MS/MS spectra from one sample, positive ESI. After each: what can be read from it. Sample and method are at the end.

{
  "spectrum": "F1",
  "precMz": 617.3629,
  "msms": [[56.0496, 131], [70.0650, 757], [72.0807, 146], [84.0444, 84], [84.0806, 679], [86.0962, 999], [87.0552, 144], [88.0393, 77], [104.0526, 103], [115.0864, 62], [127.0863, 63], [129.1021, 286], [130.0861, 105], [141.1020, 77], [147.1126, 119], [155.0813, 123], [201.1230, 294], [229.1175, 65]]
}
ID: Tentative composition C26H49N8O9+. This scan alone may not settle the call. Elutes at 229 s.
Peak assignments: 56.0496 C3H6N+; 70.0650 C4H8N+; 72.0807 C4H10N+; 84.0444 C4H6NO+; 84.0806 C5H10N+; 86.0962 C5H12N+; 87.0552 C3H7N2O+; 88.0393 C3H6NO2+; 115.0864 C5H11N2O+; 127.0863 C6H11N2O+; 129.1021 C6H13N2O+; 130.0861 C6H12NO2+; 141.1020 C7H13N2O+; 147.1126 C6H15N2O2+; 155.0813 C7H11N2O2+; 201.1230 C9H17N2O3+; 229.1175 C10H17N2O4+

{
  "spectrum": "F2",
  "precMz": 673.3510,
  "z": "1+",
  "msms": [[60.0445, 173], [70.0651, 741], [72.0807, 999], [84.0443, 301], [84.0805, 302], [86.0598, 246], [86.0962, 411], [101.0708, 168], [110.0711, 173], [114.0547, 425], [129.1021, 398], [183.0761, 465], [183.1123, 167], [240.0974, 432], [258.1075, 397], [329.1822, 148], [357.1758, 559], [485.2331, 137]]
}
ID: Tentative composition C28H49N8O11+. Elutes at 230 s.
Peak assignments: 60.0445 C2H6NO+; 70.0651 C4H8N+; 72.0807 C4H10N+; 84.0443 C4H6NO+; 84.0805 C5H10N+; 86.0598 C4H8NO+; 86.0962 C5H12N+; 101.0708 C4H9N2O+; 110.0711 C5H8N3+; 114.0547 C5H8NO2+; 129.1021 C6H13N2O+; 183.0761 C8H11N2O3+; 183.1123 C9H15N2O2+; 240.0974 C10H14N3O4+; 258.1075 C10H16N3O5+; 485.2331 C20H33N6O8+

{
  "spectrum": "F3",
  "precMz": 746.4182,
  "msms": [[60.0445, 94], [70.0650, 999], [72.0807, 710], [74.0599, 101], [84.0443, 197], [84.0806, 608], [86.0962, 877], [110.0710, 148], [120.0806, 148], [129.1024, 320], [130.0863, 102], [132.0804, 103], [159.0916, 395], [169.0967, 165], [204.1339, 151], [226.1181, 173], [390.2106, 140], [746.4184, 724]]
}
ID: Ion C35H56N9O9+, likely [M+H]+ of C35H55N9O9; structure open. This scan alone may not settle the call. Elutes at 231 s.
Peak assignments: 60.0445 C2H6NO+; 70.0650 C4H8N+; 72.0807 C4H10N+; 74.0599 C3H8NO+; 84.0443 C4H6NO+; 84.0806 C5H10N+; 86.0962 C5H12N+; 110.0710 C5H8N3+; 120.0806 C8H10N+; 129.1024 C6H13N2O+; 130.0863 C6H12NO2+; 132.0804 C9H10N+; 159.0916 C10H11N2+; 169.0967 C8H13N2O2+; 204.1339 C8H18N3O3+; 226.1181 C10H16N3O3+; 746.4184 C35H56N9O9+ (precursor)

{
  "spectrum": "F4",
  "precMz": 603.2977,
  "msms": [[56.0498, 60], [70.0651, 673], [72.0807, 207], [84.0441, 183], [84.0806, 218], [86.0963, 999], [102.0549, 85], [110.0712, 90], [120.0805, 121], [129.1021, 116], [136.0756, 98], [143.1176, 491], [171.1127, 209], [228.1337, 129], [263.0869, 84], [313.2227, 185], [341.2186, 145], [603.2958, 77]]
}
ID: Tentative composition C25H43N6O11+. Elutes at 232 s.
Peak assignments: 56.0498 C3H6N+; 70.0651 C4H8N+; 72.0807 C4H10N+; 84.0441 C4H6NO+; 84.0806 C5H10N+; 86.0963 C5H12N+; 102.0549 C4H8NO2+; 110.0712 C5H8N3+; 120.0805 C8H10N+; 129.1021 C6H13N2O+; 136.0756 C8H10NO+; 143.1176 C7H15N2O+; 171.1127 C8H15N2O2+; 228.1337 C10H18N3O3+; 263.0869 C9H15N2O7+; 313.2227 C15H29N4O3+; 341.2186 C16H29N4O4+; 603.2958 C25H43N6O11+ (precursor)

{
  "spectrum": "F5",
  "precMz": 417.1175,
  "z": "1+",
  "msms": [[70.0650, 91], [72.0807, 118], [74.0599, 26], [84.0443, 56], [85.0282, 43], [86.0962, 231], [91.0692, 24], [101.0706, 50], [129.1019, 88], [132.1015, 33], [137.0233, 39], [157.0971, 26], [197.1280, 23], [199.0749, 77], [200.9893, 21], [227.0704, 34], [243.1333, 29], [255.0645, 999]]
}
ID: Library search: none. Ranked ion formulas (unconfirmed): C14H21N6O7S+ 0.41. Precursor loses C6H10O5 to 255.0645. Fragments with one fitting formula: 129.1019 C6H13N2O+, 86.0962 C5H12N+, 84.0443 C4H6NO+, 72.0807 C4H10N+, 70.0650 C4H8N+. Elutes at 232 s.

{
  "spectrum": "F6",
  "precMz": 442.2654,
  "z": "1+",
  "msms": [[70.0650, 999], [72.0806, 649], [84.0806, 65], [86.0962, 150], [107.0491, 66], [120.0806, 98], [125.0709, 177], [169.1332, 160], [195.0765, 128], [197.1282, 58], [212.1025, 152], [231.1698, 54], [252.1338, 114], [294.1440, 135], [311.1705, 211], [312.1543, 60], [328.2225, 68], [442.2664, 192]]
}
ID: Tentative composition C20H36N5O6+. Another ion of the same compound would help confirm this. Elutes at 233 s.
Peak assignments: 70.0650 C4H8N+; 72.0806 C4H10N+; 84.0806 C5H10N+; 86.0962 C5H12N+; 107.0491 C7H7O+; 120.0806 C8H10N+; 125.0709 C6H9N2O+; 169.1332 C9H17N2O+; 195.0765 C9H11N2O3+; 197.1282 C10H17N2O2+; 212.1025 C9H14N3O3+; 231.1698 C11H23N2O3+; 252.1338 C12H18N3O3+; 294.1440 C14H20N3O4+; 311.1705 C14H23N4O4+; 312.1543 C14H22N3O5+; 328.2225 C16H30N3O4+; 442.2664 C20H36N5O6+ (precursor)

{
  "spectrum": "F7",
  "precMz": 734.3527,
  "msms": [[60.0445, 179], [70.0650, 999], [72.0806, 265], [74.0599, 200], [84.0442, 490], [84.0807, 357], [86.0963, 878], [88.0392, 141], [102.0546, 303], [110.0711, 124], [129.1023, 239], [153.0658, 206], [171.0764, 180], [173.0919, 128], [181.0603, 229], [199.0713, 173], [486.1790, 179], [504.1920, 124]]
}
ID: Ion C30H52N7O14+, likely [M+H]+ of C30H51N7O14; structure open. Likely class: Polypeptides. Elutes at 234 s.
Peak assignments: 60.0445 C2H6NO+; 70.0650 C4H8N+; 72.0806 C4H10N+; 74.0599 C3H8NO+; 84.0442 C4H6NO+; 84.0807 C5H10N+; 86.0963 C5H12N+; 88.0392 C3H6NO2+; 102.0546 C4H8NO2+; 110.0711 C5H8N3+; 129.1023 C6H13N2O+; 153.0658 C7H9N2O2+; 171.0764 C7H11N2O3+; 173.0919 C7H13N2O3+; 181.0603 C8H9N2O3+; 199.0713 C8H11N2O4+; 486.1790 C14H28N7O12+; 504.1920 C19H30N5O11+

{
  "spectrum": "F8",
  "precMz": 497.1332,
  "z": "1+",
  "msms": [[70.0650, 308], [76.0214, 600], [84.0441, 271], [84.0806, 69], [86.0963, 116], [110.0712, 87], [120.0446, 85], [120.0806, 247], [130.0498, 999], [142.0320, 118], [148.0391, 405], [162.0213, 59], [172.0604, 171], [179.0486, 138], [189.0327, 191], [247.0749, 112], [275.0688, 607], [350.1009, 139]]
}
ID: Ion C20H25N4O9S+, likely [M+H]+ of C20H24N4O9S; structure open. Elutes at 234 s.
Peak assignments: 70.0650 C4H8N+; 76.0214 C2H6NS+; 84.0441 C4H6NO+; 84.0806 C5H10N+; 86.0963 C5H12N+; 110.0712 C5H8N3+; 120.0446 C7H6NO+; 120.0806 C8H10N+; 130.0498 C5H8NO3+; 142.0320 C6H8NOS+; 148.0391 C8H6NO2+; 162.0213 C5H8NO3S+; 172.0604 C7H10NO4+; 275.0688 C10H15N2O5S+; 350.1009 C12H20N3O7S+
Candidates for C20H24N4O9S [M+H]+, with the chance of each: CC(=O)NC(CCC(=O)NC(CSC(=O)c1ccccc1NC=O)C(=O)NCC(=O)O)C(=O)O (in silico), p=0.17; none of these, p=0.83

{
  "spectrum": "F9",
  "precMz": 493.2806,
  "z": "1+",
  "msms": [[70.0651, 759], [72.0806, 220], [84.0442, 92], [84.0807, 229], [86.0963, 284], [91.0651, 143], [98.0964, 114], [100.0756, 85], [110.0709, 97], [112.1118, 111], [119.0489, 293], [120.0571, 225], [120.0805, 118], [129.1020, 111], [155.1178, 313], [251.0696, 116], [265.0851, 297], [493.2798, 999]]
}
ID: Tentative composition C28H37N4O4+. Elutes at 235 s.
Peak assignments: 70.0651 C4H8N+; 72.0806 C4H10N+; 84.0442 C4H6NO+; 84.0807 C5H10N+; 86.0963 C5H12N+; 98.0964 C6H12N+; 100.0756 C5H10NO+; 110.0709 C5H8N3+; 112.1118 C7H14N+; 119.0489 C8H7O+; 120.0571 C8H8O+•; 120.0805 C8H10N+; 129.1020 C6H13N2O+; 155.1178 C8H15N2O+; 251.0696 C16H11O3+; 265.0851 C17H13O3+; 493.2798 C28H37N4O4+ (precursor)
Candidates for C28H36N4O4 [M+H]+, with the chance of each: O=C1C2c3cc(ccc3OC2c2ccc(O)cc2)C2CC(O)=NCCCN1CCCCNCCCN2, p=0.21; none of these, p=0.79

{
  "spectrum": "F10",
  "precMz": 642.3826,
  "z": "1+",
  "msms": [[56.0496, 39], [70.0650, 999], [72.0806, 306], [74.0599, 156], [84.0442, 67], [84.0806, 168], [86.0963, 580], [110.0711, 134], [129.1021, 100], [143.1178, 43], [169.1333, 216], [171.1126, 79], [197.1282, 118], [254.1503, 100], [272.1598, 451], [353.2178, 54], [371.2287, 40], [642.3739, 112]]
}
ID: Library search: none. No formula scored well. Fragments with one fitting formula: 171.1126 C8H15N2O2+, 169.1333 C9H17N2O+, 129.1021 C6H13N2O+, 110.0711 C5H8N3+, 86.0963 C5H12N+, 84.0806 C5H10N+, 84.0442 C4H6NO+, 74.0599 C3H8NO+, 72.0806 C4H10N+, 70.0650 C4H8N+. Elutes at 235 s.

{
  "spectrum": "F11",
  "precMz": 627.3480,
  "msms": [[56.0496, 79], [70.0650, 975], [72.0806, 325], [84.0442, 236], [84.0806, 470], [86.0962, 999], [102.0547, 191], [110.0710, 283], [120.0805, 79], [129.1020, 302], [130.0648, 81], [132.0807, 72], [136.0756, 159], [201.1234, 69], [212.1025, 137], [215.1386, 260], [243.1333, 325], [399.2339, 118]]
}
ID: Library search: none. No formula scored well. Fragments with one fitting formula: 136.0756 C8H10NO+, 132.0807 C9H10N+, 130.0648 C9H8N+, 129.1020 C6H13N2O+, 120.0805 C8H10N+, 110.0710 C5H8N3+, 102.0547 C4H8NO2+, 86.0962 C5H12N+, 84.0806 C5H10N+, 84.0442 C4H6NO+, 72.0806 C4H10N+, 70.0650 C4H8N+, 56.0496 C3H6N+. Elutes at 238 s.

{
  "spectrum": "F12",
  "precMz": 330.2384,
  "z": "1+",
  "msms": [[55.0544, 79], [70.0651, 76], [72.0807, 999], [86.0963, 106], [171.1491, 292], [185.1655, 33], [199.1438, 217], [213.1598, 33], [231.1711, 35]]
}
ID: Ion C16H32N3O4+, likely [M+H]+ of C16H31N3O4; structure open. Elutes at 238 s.
Peak assignments: 55.0544 C4H7+; 70.0651 C4H8N+; 72.0807 C4H10N+; 86.0963 C5H12N+; 171.1491 C9H19N2O+; 199.1438 C10H19N2O2+
Candidates for C16H31N3O4 [M+H]+, with the chance of each: Val-Val-Leu, CC(C)CC(NC(=O)C(NC(=O)C(N)C(C)C)C(C)C)C(=O)O, p=0.29; Val-Val-Ile, CCC(C)C(NC(=O)C(NC(=O)C(N)C(C)C)C(C)C)C(=O)O, p=0.18; none of these, p=0.53

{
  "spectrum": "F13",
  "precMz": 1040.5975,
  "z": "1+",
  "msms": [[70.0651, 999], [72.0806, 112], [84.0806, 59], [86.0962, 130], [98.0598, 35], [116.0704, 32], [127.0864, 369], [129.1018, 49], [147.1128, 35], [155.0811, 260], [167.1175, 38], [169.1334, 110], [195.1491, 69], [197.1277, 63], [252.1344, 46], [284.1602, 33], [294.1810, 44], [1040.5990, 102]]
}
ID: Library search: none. No formula scored well. Fragments with one fitting formula: 169.1334 C9H17N2O+, 155.0811 C7H11N2O2+, 127.0864 C6H11N2O+, 86.0962 C5H12N+, 84.0806 C5H10N+, 72.0806 C4H10N+, 70.0651 C4H8N+. Elutes at 239 s.

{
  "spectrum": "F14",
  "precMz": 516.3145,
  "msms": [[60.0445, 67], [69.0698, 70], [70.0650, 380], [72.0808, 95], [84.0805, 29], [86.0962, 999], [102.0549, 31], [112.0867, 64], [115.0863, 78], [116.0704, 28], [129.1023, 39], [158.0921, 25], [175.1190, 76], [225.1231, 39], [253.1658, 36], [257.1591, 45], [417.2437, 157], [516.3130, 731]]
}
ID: Ion C22H42N7O7+, likely [M+H]+ of C22H41N7O7; structure open. Elutes at 239 s.
Peak assignments: 60.0445 C2H6NO+; 69.0698 C5H9+; 70.0650 C4H8N+; 72.0808 C4H10N+; 86.0962 C5H12N+; 112.0867 C5H10N3+; 115.0863 C5H11N2O+; 175.1190 C6H15N4O2+; 417.2437 C17H33N6O6+ loss of C5H9NO; 516.3130 C22H42N7O7+ (precursor)

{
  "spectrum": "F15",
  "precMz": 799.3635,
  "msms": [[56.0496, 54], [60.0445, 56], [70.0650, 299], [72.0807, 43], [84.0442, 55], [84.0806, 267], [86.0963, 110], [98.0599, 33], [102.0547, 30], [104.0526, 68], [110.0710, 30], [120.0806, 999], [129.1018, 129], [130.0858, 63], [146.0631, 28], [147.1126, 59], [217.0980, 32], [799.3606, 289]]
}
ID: Tentative composition C34H55N8O12S+. Elutes at 240 s.
Peak assignments: 56.0496 C3H6N+; 60.0445 C2H6NO+; 70.0650 C4H8N+; 72.0807 C4H10N+; 84.0442 C4H6NO+; 84.0806 C5H10N+; 86.0963 C5H12N+; 104.0526 C4H10NS+; 120.0806 C8H10N+; 129.1018 C6H13N2O+; 130.0858 C6H12NO2+; 147.1126 C6H15N2O2+; 799.3606 C34H55N8O12S+ (precursor)
Candidates for C34H54N8O12S [M+H]+, with the chance of each: CSCCC(NC(C)=O)C(=O)NC(Cc1ccccc1)C(=O)NC(CO)C(=O)NC(CO)C(=O)NC(CO)C(=O)NC(C)C(=O)NC(CCCCN)C(=O)O (in silico), p=0.16; none of these, p=0.84

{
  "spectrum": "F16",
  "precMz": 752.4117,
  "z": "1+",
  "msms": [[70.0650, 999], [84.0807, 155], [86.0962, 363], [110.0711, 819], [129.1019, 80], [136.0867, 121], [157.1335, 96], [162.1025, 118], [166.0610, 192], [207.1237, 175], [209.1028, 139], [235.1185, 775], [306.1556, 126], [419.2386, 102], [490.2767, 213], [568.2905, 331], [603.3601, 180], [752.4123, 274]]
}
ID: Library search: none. No formula scored well. Fragments with one fitting formula: 162.1025 C9H12N3+, 157.1335 C8H17N2O+, 136.0867 C7H10N3+, 129.1019 C6H13N2O+, 110.0711 C5H8N3+, 86.0962 C5H12N+, 84.0807 C5H10N+, 70.0650 C4H8N+. Elutes at 240 s.

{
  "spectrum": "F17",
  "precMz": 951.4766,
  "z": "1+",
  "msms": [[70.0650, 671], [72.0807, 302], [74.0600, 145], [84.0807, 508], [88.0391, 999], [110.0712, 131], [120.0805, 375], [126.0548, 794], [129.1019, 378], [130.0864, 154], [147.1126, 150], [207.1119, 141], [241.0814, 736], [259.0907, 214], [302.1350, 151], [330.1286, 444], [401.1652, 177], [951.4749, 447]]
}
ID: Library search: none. No formula scored well. Fragments with one fitting formula: 147.1126 C6H15N2O2+, 130.0864 C6H12NO2+, 129.1019 C6H13N2O+, 126.0548 C6H8NO2+, 120.0805 C8H10N+, 110.0712 C5H8N3+, 88.0391 C3H6NO2+, 84.0807 C5H10N+, 74.0600 C3H8NO+, 72.0807 C4H10N+, 70.0650 C4H8N+. Elutes at 241 s.

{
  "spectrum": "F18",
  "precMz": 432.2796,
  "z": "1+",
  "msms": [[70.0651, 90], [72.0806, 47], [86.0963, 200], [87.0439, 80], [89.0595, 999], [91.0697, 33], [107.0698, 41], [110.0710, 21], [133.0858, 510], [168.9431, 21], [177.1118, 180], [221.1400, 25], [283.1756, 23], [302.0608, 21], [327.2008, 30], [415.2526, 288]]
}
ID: [M+NH4]+ of C18H38O10, probably Nonaethylene glycol, OCCOCCOCCOCCOCCOCCOCCOCCOCCO. Elutes at 242 s.
Peak assignments: 87.0439 C4H7O2+; 89.0595 C4H9O2+; 107.0698 C4H11O3+; 133.0858 C6H13O3+; 177.1118 C8H17O4+; 415.2526 C18H39O10+ loss of NH3
Candidates for C18H38O10 [M+NH4]+, with the chance of each: Nonaethylene glycol, OCCOCCOCCOCCOCCOCCOCCOCCOCCO, p=0.86; none of these, p=0.14

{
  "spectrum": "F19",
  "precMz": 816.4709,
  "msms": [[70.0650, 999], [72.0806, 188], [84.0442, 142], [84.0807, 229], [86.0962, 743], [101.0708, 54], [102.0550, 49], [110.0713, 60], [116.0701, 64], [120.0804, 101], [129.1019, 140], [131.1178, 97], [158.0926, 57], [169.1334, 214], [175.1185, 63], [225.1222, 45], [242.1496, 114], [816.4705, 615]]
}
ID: Tentative composition C38H62N11O9+. Likely class: Polypeptides. Elutes at 242 s.
Peak assignments: 70.0650 C4H8N+; 72.0806 C4H10N+; 84.0442 C4H6NO+; 84.0807 C5H10N+; 86.0962 C5H12N+; 101.0708 C4H9N2O+; 102.0550 C4H8NO2+; 110.0713 C5H8N3+; 116.0701 C5H10NO2+; 120.0804 C8H10N+; 129.1019 C6H13N2O+; 131.1178 C6H15N2O+; 158.0926 C6H12N3O2+; 169.1334 C9H17N2O+; 175.1185 C6H15N4O2+; 225.1222 C11H17N2O3+; 242.1496 C11H20N3O3+; 816.4705 C38H62N11O9+ (precursor)

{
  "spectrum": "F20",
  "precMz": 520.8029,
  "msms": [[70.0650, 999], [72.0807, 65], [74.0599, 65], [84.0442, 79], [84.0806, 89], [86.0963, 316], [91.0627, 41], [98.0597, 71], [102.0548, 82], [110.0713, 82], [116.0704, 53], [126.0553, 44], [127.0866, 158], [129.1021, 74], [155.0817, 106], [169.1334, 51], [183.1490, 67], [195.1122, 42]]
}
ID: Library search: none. No formula scored well. Fragments with one fitting formula: 169.1334 C9H17N2O+, 155.0817 C7H11N2O2+, 129.1021 C6H13N2O+, 127.0866 C6H11N2O+, 116.0704 C5H10NO2+, 110.0713 C5H8N3+, 102.0548 C4H8NO2+, 98.0597 C5H8NO+, 86.0963 C5H12N+, 84.0806 C5H10N+, 84.0442 C4H6NO+, 74.0599 C3H8NO+, 72.0807 C4H10N+, 70.0650 C4H8N+. Elutes at 242 s.

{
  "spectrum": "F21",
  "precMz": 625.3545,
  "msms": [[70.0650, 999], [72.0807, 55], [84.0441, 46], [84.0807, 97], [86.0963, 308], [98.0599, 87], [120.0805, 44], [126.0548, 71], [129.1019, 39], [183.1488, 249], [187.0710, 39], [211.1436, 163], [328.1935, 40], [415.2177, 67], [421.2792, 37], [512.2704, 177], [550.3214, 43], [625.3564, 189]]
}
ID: Ion C29H49N6O9+, likely [M+H]+ of C29H48N6O9; structure open. Elutes at 243 s.
Peak assignments: 70.0650 C4H8N+; 72.0807 C4H10N+; 84.0441 C4H6NO+; 84.0807 C5H10N+; 86.0963 C5H12N+; 98.0599 C5H8NO+; 120.0805 C8H10N+; 126.0548 C6H8NO2+; 183.1488 C10H19N2O+; 211.1436 C11H19N2O2+; 415.2177 C18H31N4O7+; 512.2704 C23H38N5O8+; 550.3214 C27H44N5O7+ loss of C2H5NO2; 625.3564 C29H49N6O9+ (precursor)

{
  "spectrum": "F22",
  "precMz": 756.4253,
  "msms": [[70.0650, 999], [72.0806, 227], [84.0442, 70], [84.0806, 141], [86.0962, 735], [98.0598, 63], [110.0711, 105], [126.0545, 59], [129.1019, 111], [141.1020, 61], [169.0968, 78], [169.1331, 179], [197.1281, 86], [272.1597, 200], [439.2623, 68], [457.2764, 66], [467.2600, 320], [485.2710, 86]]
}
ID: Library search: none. Ranked ion formulas (unconfirmed): C37H62N3O13+ 0.30. Fragments with one fitting formula: 169.1331 C9H17N2O+, 169.0968 C8H13N2O2+, 141.1020 C7H13N2O+, 129.1019 C6H13N2O+, 126.0545 C6H8NO2+, 110.0711 C5H8N3+, 98.0598 C5H8NO+, 86.0962 C5H12N+, 84.0806 C5H10N+, 84.0442 C4H6NO+, 72.0806 C4H10N+, 70.0650 C4H8N+. Elutes at 243 s.

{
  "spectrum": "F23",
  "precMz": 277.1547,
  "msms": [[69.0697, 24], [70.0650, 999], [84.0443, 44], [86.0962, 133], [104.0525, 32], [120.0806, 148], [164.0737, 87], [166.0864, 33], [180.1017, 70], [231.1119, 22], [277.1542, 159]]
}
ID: Likely COC(=O)C(Cc1ccccc1)NC(=O)C1CCCN1 or a close isomer (C15H20N2O3, [M+H]+). Elutes at 243 s.
Peak assignments: 70.0650 C4H8N+; 84.0443 C4H6NO+; 86.0962 C5H12N+; 120.0806 C8H10N+; 180.1017 C10H14NO2+ loss of C5H7NO; 277.1542 C15H21N2O3+ (precursor)
Candidates for C15H20N2O3 [M+H]+, with the chance of each: COC(=O)C(Cc1ccccc1)NC(=O)C1CCCN1, p=0.75; none of these, p=0.25

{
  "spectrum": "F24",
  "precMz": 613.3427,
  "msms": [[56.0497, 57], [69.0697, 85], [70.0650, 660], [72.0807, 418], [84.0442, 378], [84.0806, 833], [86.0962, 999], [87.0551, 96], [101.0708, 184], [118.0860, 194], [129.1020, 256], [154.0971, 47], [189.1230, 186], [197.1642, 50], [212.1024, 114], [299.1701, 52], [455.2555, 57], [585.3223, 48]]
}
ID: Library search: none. Ranked ion formulas (unconfirmed): C29H49N4O10+ 0.26. Fragments with one fitting formula: 129.1020 C6H13N2O+, 118.0860 C5H12NO2+, 101.0708 C4H9N2O+, 87.0551 C3H7N2O+, 86.0962 C5H12N+, 84.0806 C5H10N+, 84.0442 C4H6NO+, 72.0807 C4H10N+, 70.0650 C4H8N+, 69.0697 C5H9+, 56.0497 C3H6N+. Elutes at 244 s.

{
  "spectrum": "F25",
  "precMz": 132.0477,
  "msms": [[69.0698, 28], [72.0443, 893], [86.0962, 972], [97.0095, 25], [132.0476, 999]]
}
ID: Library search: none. No formula scored well. Fragments with one fitting formula: 72.0443 C3H6NO+. Elutes at 245 s.

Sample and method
Source: Mus musculus
Mass spectrometer: Q Exactive
Material: ileum
Extract: 70% methanol
Title: BAAT knockout mouse metabolome
